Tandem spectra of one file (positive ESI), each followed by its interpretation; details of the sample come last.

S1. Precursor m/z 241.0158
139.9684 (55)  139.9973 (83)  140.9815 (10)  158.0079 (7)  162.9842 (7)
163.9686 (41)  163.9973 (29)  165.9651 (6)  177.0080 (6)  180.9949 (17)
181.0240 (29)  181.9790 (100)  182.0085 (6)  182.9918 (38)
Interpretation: Probably not a sample metabolite as such: calcium adduct ion, CaC4H13N2O5S+. Estimated probability 0.69. tR 81.2 min.

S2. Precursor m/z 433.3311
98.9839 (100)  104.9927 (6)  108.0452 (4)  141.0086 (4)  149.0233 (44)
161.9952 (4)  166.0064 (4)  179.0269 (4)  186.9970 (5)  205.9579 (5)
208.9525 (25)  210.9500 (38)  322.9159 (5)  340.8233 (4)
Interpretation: Tentative composition C27H45O4+. A better scan would help confirm this. Much of the strong signal is not assigned to this ion. tR 81.2 min.

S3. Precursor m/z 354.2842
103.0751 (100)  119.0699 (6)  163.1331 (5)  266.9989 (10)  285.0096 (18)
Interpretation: Tentative composition C17H40NO6+. Likely class: Organooxygen compounds. Estimated probability 0.68. tR 81.3 min.
Structure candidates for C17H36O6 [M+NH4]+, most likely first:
  CCCCOCCOCCOCOCCOCCOCCCC, p=0.47
  something else, p=0.53
Fragment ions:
  m/z 103.0751 C5H11O2+
  m/z 119.0699 C5H11O3+
  m/z 163.1331 C8H19O3+

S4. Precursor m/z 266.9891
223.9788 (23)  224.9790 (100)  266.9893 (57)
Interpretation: Reads as inorganic or metal-containing ion. Estimated probability 0.80. tR 81.3 min.

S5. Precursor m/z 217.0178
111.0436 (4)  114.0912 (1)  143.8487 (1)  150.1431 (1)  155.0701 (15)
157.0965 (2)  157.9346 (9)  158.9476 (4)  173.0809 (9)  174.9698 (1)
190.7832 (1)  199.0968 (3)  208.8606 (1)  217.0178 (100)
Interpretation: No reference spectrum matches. Formula: undetermined. tR 81.4 min.

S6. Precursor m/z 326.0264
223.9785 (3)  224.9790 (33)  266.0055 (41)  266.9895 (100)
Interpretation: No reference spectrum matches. Formula candidates: C12H12N3O4S2+ (score 0.51, explains 96%). The first would be C12H11N3O4S2 as [M+H]+. If C12H12N3O4S2+: assigned ions: 266.9895 C10H7N2O3S2+, 266.0055 C10H8N3O2S2+, 224.9790 C8H5N2O2S2+. Precursor loses C2H4O2 to 266.0055. tR 81.5 min.

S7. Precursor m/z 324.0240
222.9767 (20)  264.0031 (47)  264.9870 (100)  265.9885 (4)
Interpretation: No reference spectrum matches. Formula candidates: C8H16KNO8P+ (score 0.31, explains 88%). Precursor loses C2H4O2 to 264.0031. tR 81.8 min.

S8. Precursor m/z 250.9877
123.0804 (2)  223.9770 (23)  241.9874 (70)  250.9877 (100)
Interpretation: Reads as inorganic or metal-containing ion. Estimated probability 0.80. tR 81.9 min.

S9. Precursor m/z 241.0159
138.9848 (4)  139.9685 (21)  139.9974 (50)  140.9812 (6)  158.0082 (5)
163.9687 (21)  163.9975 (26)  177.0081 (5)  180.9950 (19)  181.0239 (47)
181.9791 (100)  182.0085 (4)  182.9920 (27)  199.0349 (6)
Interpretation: Probably not a sample metabolite as such: calcium adduct ion, CaC4H13N2O5S+. Estimated probability 0.69. tR 82.2 min.

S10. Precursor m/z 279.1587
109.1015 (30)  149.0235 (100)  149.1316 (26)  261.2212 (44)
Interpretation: Ion C16H23O4+, likely [M+H]+ of C16H22O4; structure open. Likely class: Benzene and substituted derivatives. Estimated probability 0.88. tR 82.2 min.
Structure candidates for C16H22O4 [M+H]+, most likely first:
  Dibutyl phthalate, CCCCOC(=O)c1ccccc1C(=O)OCCCC, p=0.30
  Diisobutyl phthalate, CC(C)COC(=O)c1ccccc1C(=O)OCC(C)C, p=0.03
  something else, p=0.67
Fragment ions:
  m/z 109.1015 C8H13+
  m/z 149.0235 C8H5O3+
  m/z 149.1316 C11H17+

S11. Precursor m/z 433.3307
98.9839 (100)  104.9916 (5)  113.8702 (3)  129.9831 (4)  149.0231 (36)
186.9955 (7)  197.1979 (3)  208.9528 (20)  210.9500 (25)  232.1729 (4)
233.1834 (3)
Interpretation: Tentative composition C27H45O4+. A better scan would help confirm this. Much of the strong signal is not assigned to this ion. tR 82.3 min.

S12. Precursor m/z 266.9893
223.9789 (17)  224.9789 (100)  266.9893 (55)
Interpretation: Reads as inorganic or metal-containing ion. Estimated probability 0.80. tR 82.4 min.

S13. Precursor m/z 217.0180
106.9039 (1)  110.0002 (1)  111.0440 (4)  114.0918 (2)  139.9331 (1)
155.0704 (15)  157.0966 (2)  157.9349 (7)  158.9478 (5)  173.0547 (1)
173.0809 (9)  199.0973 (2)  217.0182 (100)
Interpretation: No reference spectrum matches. Formula: undetermined. Fragments with one fitting formula: 111.0440 C6H7O2+. tR 82.4 min.

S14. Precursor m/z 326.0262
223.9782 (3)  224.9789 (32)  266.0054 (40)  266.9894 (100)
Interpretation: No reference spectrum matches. Formula candidates: C14H7F3NO5+ (score 0.33, explains 90%). Precursor loses C2H4O2 to 266.0054. tR 82.6 min.

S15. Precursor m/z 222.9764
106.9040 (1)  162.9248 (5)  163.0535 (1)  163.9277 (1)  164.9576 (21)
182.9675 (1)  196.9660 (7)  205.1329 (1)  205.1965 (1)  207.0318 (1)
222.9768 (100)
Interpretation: Reads as inorganic or metal-containing ion. Estimated probability 0.80. tR 82.8 min.

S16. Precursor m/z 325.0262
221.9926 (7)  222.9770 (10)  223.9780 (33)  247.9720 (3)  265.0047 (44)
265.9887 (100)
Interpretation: Reads as metal adduct ion. Estimated probability 0.52. tR 82.9 min.

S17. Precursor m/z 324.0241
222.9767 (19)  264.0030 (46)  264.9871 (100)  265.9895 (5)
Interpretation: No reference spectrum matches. Formula candidates: C11H12NNaO7P+ (score 0.25, explains 87%). Precursor loses C2H4O2 to 264.0030. tR 82.9 min.

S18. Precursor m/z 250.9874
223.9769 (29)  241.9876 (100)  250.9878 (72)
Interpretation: Reads as inorganic or metal-containing ion. Estimated probability 0.80. tR 82.9 min.

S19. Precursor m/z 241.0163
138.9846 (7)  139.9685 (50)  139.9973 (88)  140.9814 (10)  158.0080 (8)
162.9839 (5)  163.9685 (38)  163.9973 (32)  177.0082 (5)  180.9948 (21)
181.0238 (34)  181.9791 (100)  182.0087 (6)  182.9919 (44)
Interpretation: Probably not a sample metabolite as such: calcium adduct ion, CaC4H13N2O5S+. Estimated probability 0.69. tR 83.2 min.

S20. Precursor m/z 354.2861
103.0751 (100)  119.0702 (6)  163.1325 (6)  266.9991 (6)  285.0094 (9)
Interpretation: Tentative composition C17H40NO6+. Likely class: Organooxygen compounds. Estimated probability 0.68. tR 83.2 min.
Structure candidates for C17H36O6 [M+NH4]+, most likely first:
  CCCCOCCOCCOCOCCOCCOCCCC, p=0.47
  something else, p=0.53
Fragment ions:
  m/z 103.0751 C5H11O2+
  m/z 119.0702 C5H11O3+
  m/z 163.1325 C8H19O3+

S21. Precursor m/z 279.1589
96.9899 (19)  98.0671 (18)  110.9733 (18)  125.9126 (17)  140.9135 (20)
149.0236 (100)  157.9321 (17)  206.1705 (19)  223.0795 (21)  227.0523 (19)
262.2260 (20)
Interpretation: Ion C16H23O4+, likely [M+H]+ of C16H22O4; structure open. tR 83.3 min.

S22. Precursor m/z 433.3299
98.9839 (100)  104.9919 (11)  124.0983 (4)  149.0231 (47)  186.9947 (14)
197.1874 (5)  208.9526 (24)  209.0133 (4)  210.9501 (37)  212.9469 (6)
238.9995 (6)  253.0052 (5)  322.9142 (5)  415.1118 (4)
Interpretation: Tentative composition C27H45O4+. A better scan would help confirm this. Much of the strong signal is not assigned to this ion. tR 83.3 min.

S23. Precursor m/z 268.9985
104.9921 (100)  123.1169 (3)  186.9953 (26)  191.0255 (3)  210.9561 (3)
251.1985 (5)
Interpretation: Probably not a sample metabolite as such: salt cluster ion, C6H9O6Na4+. Estimated probability 0.97. tR 83.4 min.

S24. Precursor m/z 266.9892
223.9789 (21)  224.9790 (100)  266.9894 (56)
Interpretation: Reads as inorganic or metal-containing ion. Estimated probability 0.80. tR 83.4 min.

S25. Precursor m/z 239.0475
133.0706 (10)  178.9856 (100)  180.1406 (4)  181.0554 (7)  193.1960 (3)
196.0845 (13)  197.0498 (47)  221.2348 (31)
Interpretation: Reads as inorganic or metal-containing ion. A better scan would help confirm this. Estimated probability 0.69. tR 83.5 min.

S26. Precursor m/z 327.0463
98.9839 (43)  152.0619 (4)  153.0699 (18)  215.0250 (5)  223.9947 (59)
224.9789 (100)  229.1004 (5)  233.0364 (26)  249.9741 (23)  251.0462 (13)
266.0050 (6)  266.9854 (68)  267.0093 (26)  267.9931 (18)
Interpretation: Tentative composition C13H15N2O4S2+. A better scan would help confirm this. tR 83.6 min.

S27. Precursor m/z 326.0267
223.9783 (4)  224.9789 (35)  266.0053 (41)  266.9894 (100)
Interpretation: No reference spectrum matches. Formula candidates: C14H7F3NO5+ (score 0.35, explains 90%); C12H12N3O4S2+ (score 0.09, explains 92%). Precursor loses C2H4O2 to 266.0053. tR 83.9 min.

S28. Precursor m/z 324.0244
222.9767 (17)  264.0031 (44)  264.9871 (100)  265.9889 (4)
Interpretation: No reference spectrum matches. Formula candidates: C8H16KNO8P+ (score 0.34, explains 87%). Precursor loses C2H4O2 to 264.0031. tR 83.9 min.

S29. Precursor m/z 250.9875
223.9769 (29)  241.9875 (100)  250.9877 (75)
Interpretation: Reads as inorganic or metal-containing ion. Estimated probability 0.80. tR 83.9 min.

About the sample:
Sample origin: Homo sapiens
Acquired on: LTQ Orbitrap Velos
Preparation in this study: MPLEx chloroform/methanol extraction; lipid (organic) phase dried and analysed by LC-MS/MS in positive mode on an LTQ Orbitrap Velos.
Material: Calu-3 2B4 cells
Treatment: MERS-CoV delta4b mutant infection
Method: lipidomics, positive mode
Time: 7 hours
Title: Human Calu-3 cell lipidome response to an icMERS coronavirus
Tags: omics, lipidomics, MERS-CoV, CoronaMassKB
